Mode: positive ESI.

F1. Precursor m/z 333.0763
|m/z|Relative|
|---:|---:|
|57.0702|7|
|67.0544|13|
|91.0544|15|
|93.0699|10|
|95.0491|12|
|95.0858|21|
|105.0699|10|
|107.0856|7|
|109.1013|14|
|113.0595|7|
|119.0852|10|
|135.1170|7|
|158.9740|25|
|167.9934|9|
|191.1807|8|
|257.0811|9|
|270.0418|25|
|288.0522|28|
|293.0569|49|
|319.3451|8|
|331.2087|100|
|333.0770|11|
Best ion formula, uncertain: C20H13O5+. This spectrum alone may not be enough to confirm it. Much of the strong signal is not assigned to this ion. tR 667 s.

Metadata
Acquired on: Q Exactive
This injection: extract: ethyl acetate; method: C18 reverse phase, positive ESI, Q Exactive; run type: standard; material: altertoxin II
Project: Chemical and Genetic Fungal Diversity
